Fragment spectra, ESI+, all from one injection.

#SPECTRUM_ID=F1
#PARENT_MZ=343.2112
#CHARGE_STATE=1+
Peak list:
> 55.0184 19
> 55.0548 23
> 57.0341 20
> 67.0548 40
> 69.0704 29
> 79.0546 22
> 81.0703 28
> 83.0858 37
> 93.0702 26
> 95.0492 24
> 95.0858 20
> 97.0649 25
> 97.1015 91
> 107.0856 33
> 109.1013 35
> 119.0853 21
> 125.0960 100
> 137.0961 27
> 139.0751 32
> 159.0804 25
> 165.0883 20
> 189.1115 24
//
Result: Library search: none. Formula: undetermined. By mass alone: 119.0853 C9H11+, 109.1013 C8H13+, 107.0856 C8H11+, 97.1015 C7H13+, 95.0858 C7H11+, 93.0702 C7H9+, 83.0858 C6H11+, 81.0703 C6H9+, 79.0546 C6H7+, 69.0704 C5H9+, 67.0548 C5H7+, 57.0341 C3H5O+, 55.0548 C4H7+, 55.0184 C3H3O+. RT = 171 s

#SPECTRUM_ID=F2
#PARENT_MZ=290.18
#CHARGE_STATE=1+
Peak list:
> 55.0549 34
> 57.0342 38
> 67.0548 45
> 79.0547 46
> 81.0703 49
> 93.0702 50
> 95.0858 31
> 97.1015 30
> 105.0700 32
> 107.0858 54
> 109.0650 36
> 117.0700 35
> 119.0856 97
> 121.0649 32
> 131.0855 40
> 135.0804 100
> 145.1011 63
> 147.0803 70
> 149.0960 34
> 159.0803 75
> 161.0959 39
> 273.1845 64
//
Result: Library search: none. Formula: undetermined. By mass alone: 97.1015 C7H13+, 95.0858 C7H11+, 81.0703 C6H9+, 79.0547 C6H7+, 67.0548 C5H7+, 57.0342 C3H5O+, 55.0549 C4H7+. RT = 177 s

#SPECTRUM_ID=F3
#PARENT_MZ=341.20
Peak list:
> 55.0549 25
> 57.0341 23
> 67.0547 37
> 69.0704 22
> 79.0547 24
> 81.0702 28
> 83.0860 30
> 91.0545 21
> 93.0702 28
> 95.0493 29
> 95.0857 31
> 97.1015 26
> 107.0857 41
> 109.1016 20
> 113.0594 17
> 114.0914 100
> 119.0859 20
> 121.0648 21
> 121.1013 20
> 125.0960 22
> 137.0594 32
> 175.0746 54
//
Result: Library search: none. Formula: undetermined. By mass alone: 119.0859 C9H11+, 109.1016 C8H13+, 107.0857 C8H11+, 97.1015 C7H13+, 95.0857 C7H11+, 93.0702 C7H9+, 91.0545 C7H7+, 83.0860 C6H11+, 81.0702 C6H9+, 79.0547 C6H7+, 69.0704 C5H9+, 67.0547 C5H7+, 57.0341 C3H5O+, 55.0549 C4H7+. RT = 179 s

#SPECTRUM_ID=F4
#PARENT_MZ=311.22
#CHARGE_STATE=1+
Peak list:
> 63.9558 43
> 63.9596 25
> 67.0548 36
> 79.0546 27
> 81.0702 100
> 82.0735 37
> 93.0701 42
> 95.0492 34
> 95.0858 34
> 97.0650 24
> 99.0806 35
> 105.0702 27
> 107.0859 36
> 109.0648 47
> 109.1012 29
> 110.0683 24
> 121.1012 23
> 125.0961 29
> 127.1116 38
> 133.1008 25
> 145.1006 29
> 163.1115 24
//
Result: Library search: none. Formula: undetermined. By mass alone: 109.1012 C8H13+, 107.0859 C8H11+, 105.0702 C8H9+, 95.0858 C7H11+, 93.0701 C7H9+, 81.0702 C6H9+, 79.0546 C6H7+, 67.0548 C5H7+. RT = 169 s

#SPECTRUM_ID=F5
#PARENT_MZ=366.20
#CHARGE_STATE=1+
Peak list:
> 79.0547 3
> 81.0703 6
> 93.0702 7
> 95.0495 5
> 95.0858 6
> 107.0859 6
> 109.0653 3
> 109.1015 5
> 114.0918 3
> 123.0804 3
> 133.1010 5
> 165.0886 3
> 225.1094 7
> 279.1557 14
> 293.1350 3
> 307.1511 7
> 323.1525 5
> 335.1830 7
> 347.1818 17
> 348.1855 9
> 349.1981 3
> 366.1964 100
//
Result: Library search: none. Formula: undetermined. By mass alone: 114.0918 C6H12NO+, 109.1015 C8H13+, 109.0653 C7H9O+, 107.0859 C8H11+, 95.0858 C7H11+, 95.0495 C6H7O+, 93.0702 C7H9+, 81.0703 C6H9+, 79.0547 C6H7+. RT = 182 s

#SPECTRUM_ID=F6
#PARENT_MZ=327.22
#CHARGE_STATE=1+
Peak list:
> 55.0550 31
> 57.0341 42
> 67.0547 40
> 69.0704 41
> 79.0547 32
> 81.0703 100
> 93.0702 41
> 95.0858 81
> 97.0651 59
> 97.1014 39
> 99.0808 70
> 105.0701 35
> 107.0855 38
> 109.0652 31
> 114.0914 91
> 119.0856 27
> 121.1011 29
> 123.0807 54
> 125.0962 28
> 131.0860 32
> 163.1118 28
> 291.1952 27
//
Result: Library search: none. Formula: undetermined. By mass alone: 119.0856 C9H11+, 109.0652 C7H9O+, 107.0855 C8H11+, 105.0701 C8H9+, 99.0808 C6H11O+, 97.1014 C7H13+, 97.0651 C6H9O+, 95.0858 C7H11+, 93.0702 C7H9+, 81.0703 C6H9+, 79.0547 C6H7+, 69.0704 C5H9+, 67.0547 C5H7+, 57.0341 C3H5O+, 55.0550 C4H7+. RT = 165 s

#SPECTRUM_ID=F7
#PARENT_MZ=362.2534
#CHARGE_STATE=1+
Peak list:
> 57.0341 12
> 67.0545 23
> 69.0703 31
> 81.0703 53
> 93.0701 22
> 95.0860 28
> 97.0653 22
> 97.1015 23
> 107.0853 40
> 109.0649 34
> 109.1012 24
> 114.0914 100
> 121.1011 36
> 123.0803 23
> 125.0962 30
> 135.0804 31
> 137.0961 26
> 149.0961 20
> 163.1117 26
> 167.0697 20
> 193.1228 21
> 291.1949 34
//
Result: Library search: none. Formula: undetermined. By mass alone: 109.1012 C8H13+, 107.0853 C8H11+, 97.1015 C7H13+, 97.0653 C6H9O+, 95.0860 C7H11+, 93.0701 C7H9+, 81.0703 C6H9+, 69.0703 C5H9+, 67.0545 C5H7+, 57.0341 C3H5O+. RT = 157 s

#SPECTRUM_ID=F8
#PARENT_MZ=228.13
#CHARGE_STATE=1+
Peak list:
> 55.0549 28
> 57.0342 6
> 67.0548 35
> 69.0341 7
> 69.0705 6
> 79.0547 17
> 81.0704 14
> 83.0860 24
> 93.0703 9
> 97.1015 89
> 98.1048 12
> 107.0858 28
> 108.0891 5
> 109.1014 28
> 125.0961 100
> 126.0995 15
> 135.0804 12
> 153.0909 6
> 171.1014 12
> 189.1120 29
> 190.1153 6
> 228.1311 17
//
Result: The ion is C12H19O4+. The selected precursor is its M+1 isotope peak. Estimated probability 0.93. RT = 135 s

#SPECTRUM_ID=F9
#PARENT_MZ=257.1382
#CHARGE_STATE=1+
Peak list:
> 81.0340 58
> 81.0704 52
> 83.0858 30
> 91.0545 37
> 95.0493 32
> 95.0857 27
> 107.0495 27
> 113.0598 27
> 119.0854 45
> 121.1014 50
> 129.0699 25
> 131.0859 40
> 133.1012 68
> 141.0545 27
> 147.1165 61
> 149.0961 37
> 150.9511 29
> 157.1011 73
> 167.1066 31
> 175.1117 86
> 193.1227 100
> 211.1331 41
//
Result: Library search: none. Formula: undetermined. By mass alone: 131.0859 C10H11+, 119.0854 C9H11+, 107.0495 C7H7O+, 95.0857 C7H11+, 91.0545 C7H7+, 83.0858 C6H11+, 81.0704 C6H9+, 81.0340 C5H5O+. RT = 136 s

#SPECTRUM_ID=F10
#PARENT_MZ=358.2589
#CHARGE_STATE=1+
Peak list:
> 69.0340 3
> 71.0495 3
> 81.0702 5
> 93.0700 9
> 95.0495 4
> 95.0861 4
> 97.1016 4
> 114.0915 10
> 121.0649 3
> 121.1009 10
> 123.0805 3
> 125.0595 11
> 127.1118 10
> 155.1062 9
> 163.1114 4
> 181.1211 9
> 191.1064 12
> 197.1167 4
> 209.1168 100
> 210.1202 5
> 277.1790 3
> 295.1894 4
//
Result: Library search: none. Formula: undetermined. By mass alone: 93.0700 C7H9+, 81.0702 C6H9+. RT = 193 s

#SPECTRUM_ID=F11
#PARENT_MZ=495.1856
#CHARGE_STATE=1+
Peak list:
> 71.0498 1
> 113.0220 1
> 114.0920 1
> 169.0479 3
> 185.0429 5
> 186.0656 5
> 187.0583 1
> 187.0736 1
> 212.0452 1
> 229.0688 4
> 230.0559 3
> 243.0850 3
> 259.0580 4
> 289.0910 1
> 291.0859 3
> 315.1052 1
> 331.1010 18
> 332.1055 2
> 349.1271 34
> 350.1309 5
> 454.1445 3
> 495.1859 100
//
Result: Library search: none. Formula: undetermined. RT = 144 s

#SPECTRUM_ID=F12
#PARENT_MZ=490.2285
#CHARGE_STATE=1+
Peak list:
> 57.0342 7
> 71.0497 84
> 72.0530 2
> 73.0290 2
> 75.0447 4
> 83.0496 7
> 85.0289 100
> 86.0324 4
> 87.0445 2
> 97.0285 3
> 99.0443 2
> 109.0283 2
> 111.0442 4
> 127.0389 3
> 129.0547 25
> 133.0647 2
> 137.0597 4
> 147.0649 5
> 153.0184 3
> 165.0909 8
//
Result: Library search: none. Formula: undetermined. By mass alone: 85.0289 C4H5O2+, 83.0496 C5H7O+, 71.0497 C4H7O+, 57.0342 C3H5O+. RT = 144 s

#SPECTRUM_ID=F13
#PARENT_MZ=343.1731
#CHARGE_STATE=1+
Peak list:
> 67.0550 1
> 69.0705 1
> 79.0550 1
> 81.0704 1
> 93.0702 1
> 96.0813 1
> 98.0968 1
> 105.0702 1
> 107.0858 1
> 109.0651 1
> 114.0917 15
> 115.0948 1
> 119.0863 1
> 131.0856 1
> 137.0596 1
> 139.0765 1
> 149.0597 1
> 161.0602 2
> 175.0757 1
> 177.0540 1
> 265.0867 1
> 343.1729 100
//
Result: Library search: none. Formula: undetermined. By mass alone: 119.0863 C9H11+, 114.0917 C6H12NO+, 107.0858 C8H11+, 96.0813 C6H10N+, 93.0702 C7H9+, 81.0704 C6H9+, 69.0705 C5H9+. RT = 141 s

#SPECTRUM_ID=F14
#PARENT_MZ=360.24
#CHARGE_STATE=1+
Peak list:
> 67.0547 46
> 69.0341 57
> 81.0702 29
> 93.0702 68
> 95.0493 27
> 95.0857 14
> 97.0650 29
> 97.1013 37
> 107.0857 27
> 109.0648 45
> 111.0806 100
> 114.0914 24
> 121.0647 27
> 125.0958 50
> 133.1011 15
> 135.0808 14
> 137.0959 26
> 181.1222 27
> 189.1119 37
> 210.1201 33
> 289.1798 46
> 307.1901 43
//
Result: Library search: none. Formula: undetermined. By mass alone: 135.0808 C9H11O+, 107.0857 C8H11+, 97.1013 C7H13+, 95.0857 C7H11+, 93.0702 C7H9+, 81.0702 C6H9+, 69.0341 C4H5O+, 67.0547 C5H7+. RT = 194 s

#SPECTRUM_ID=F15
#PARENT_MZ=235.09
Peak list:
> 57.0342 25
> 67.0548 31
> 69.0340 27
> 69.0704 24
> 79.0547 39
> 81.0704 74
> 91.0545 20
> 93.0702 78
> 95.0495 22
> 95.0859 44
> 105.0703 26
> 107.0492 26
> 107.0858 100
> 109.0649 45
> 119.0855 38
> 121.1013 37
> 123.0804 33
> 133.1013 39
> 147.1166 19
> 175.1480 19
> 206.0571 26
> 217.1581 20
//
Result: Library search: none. Formula: undetermined. By mass alone: 119.0855 C9H11+, 107.0858 C8H11+, 105.0703 C8H9+, 95.0859 C7H11+, 95.0495 C6H7O+, 93.0702 C7H9+, 91.0545 C7H7+, 81.0704 C6H9+, 79.0547 C6H7+, 69.0704 C5H9+, 69.0340 C4H5O+, 67.0548 C5H7+, 57.0342 C3H5O+. RT = 153 s

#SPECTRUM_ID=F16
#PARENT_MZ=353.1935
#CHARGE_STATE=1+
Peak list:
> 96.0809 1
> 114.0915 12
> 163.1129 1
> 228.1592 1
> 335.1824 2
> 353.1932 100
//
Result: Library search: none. Formula: undetermined. By mass alone: 96.0809 C6H10N+. RT = 132 s

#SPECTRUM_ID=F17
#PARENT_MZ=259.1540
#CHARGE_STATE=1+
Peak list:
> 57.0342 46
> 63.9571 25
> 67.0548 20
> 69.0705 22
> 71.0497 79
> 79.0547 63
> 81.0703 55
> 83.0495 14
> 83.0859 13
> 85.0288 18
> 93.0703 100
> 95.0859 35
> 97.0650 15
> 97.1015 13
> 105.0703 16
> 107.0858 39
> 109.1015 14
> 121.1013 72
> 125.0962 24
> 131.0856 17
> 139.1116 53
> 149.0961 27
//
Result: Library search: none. Formula: undetermined. By mass alone: 109.1015 C8H13+, 107.0858 C8H11+, 97.1015 C7H13+, 95.0859 C7H11+, 93.0703 C7H9+, 85.0288 C4H5O2+, 83.0859 C6H11+, 83.0495 C5H7O+, 81.0703 C6H9+, 79.0547 C6H7+, 71.0497 C4H7O+, 69.0705 C5H9+, 67.0548 C5H7+, 57.0342 C3H5O+. RT = 124 s

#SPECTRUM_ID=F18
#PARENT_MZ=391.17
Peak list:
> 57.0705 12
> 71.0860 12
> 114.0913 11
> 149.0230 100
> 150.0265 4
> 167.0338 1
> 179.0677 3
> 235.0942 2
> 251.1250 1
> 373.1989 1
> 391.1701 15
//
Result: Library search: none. Formula: undetermined. By mass alone: 71.0860 C5H11+, 57.0705 C4H9+. RT = 179 s

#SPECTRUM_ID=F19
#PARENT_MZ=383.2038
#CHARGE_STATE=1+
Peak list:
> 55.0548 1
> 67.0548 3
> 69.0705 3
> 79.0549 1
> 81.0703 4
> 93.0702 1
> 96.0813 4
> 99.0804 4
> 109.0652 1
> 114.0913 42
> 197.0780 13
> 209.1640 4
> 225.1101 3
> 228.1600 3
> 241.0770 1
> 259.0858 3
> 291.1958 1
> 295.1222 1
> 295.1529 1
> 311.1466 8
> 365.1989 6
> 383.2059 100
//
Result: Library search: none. Formula: undetermined. By mass alone: 96.0813 C6H10N+, 81.0703 C6H9+, 69.0705 C5H9+, 67.0548 C5H7+. RT = 158 s

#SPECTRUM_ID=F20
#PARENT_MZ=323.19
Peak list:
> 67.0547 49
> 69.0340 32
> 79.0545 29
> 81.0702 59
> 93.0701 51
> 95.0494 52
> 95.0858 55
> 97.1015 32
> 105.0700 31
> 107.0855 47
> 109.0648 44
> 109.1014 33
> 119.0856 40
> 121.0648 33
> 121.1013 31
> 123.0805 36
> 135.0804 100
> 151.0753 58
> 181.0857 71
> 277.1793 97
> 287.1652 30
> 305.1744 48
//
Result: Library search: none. Formula: undetermined. By mass alone: 119.0856 C9H11+, 109.1014 C8H13+, 107.0855 C8H11+, 105.0700 C8H9+, 97.1015 C7H13+, 95.0858 C7H11+, 93.0701 C7H9+, 81.0702 C6H9+, 79.0545 C6H7+, 69.0340 C4H5O+, 67.0547 C5H7+. RT = 195 s

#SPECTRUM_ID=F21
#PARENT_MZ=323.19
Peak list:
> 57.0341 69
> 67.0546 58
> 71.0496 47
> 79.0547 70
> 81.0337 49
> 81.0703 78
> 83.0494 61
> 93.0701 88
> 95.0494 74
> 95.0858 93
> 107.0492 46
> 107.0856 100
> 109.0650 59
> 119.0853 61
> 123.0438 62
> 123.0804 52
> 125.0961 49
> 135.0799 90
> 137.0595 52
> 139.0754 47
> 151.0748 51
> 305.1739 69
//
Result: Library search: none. Formula: undetermined. By mass alone: 119.0853 C9H11+, 107.0856 C8H11+, 95.0858 C7H11+, 95.0494 C6H7O+, 93.0701 C7H9+, 83.0494 C5H7O+, 81.0703 C6H9+, 81.0337 C5H5O+, 79.0547 C6H7+, 71.0496 C4H7O+, 67.0546 C5H7+, 57.0341 C3H5O+. RT = 172 s

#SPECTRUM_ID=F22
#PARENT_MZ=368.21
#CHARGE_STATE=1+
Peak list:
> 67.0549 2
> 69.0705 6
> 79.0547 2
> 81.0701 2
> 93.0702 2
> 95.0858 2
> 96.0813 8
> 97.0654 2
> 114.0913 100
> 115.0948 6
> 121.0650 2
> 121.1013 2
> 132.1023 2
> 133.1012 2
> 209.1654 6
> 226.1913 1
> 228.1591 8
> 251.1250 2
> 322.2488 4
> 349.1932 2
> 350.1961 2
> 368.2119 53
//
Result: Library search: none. Formula: undetermined. By mass alone: 96.0813 C6H10N+, 69.0705 C5H9+. RT = 166 s

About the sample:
Source: Euphorbiaceae
Instrument: Q-Exactive Plus
Preparation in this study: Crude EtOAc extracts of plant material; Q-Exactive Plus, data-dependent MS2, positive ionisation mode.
Sample metadata: method: Q-Exactive Plus, ddMS2, positive mode; setting: New Caledonia; material: plant crude extract; extract: ethyl acetate
Study: New Caledonian Euphorbiaceae part1
